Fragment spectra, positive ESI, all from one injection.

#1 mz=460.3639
strong (>30%): 111.1169 [C8H15+] 113.0599 [C6H9O2+] 115.0756 [C6H11O2+] 127.1119 [C8H15O+] 135.1170 [C10H15+] 153.1277 [C10H17O+] 171.1383 [C10H19O2+] 243.1960 [C14H27O3+] 283.1910 299.2228 [C17H31O4+]
medium (5-30%): 81.0701 [C6H9+] 85.0651 [C5H9O+] 95.0856 [C7H11+] 97.0650 [C6H9O+] 129.1277 [C8H17O+] 131.0702 [C6H11O3+] 237.1854 [C15H25O2+] 315.2179 [C17H31O5+]
-> Best ion formula, uncertain: C25H50NO6+. Eluted at 691 s.

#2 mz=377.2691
strong (>30%): 135.1171 [C10H15+] 191.1070 [C12H15O2+] 261.1856 [C17H25O2+] 289.2168 [C19H29O2+ (loss of C4H8O2)] 345.2423 [C22H33O3+ (loss of CH4O)] 345.2803
medium (5-30%): 81.0700 [C6H9+] 85.0649 [C5H9O+] 93.0702 [C7H9+] 95.0856 [C7H11+] 97.0649 [C6H9O+] 107.0857 [C8H11+] 109.1014 [C8H13+] 153.1280 [C10H17O+] 163.1119 [C11H15O+] 231.1595 [C12H23O4+] 317.2849 377.2731 [C23H37O4+ (precursor)]
-> Composition C23H37O4+; not identified further. A better scan would help confirm this. Eluted at 698 s.

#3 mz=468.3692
strong (>30%): 245.1751 [C13H25O4+] 275.2011 359.2588 391.2849 [C24H39O4+ (loss of C3H11NO)]
medium (5-30%): 81.0702 [C6H9+] 85.0650 [C5H9O+] 89.0600 93.0703 [C7H9+] 95.0858 [C7H11+] 107.0854 [C8H11+] 109.0652 [C7H9O+] 133.0859 149.1328 [C11H17+] 159.1168 [C12H15+] 167.1436 [C11H19O+] 177.1275 [C12H17O+] 191.1068 [C12H15O2+] 203.1433 [C14H19O+]
-> C27H50NO5+; most likely C27H46O5 as [M+NH4]+. No structure assigned. A better scan would help confirm this. Eluted at 691 s.

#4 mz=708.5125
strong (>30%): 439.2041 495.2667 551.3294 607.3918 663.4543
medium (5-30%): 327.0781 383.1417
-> Likely siloxane background ion. A better scan would help confirm this. Eluted at 694 s.

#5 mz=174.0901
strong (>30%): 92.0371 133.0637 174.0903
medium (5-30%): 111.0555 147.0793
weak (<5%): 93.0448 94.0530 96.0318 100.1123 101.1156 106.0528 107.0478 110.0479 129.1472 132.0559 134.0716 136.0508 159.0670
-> Losses from the precursor: HCN to 147.0793. By mass alone: 134.0716 C7H8N3+, 132.0559 C7H6N3+. Eluted at 689 s.

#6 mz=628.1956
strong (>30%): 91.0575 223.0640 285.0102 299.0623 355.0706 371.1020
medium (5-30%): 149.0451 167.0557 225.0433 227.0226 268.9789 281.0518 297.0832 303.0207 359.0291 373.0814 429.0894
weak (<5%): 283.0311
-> Likely siloxane background ion. Eluted at 698 s.

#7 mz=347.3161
strong (>30%): 89.0599
medium (5-30%): 81.0703 [C6H9+] 83.0859 [C6H11+] 85.1015 [C6H13+] 95.0856 [C7H11+] 107.0702 [C4H11O3+] 107.0859 [C8H11+] 109.1015 [C8H13+] 119.0858 [C9H11+] 133.0861 135.0808 151.0970 [C6H15O4+] 159.1171
weak (<5%): 93.0701 [C7H9+] 105.0697 [C8H9+] 121.1017 [C9H13+] 133.1016 [C10H13+] 199.1482
-> Tentatively 2-[2-(2-tetradecoxyethoxy)ethoxy]ethanol, CCCCCCCCCCCCCCOCCOCCOCCO or a related isomer (C20H42O4, [M+H]+). Class: Organooxygen compounds. Eluted at 693 s.
Chance of each structure for C20H42O4 [M+H]+: 2-[2-(2-tetradecoxyethoxy)ethoxy]ethanol, CCCCCCCCCCCCCCOCCOCCOCCO, p=0.68; something else, p=0.32

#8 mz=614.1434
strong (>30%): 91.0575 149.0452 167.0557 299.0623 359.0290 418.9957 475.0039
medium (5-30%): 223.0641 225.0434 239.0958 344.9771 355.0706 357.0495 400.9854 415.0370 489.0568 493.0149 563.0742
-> Likely siloxane background ion. Eluted at 692 s.

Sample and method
Source given for the study: environmental samples
Mass spectrometer: Q Exactive
Study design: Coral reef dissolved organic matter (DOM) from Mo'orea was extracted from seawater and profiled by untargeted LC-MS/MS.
Setting: coral reef, Mo'orea
Method: Q Exactive LC-MS/MS, PPL extract
Material: seawater DOM (PPL extract)
Project: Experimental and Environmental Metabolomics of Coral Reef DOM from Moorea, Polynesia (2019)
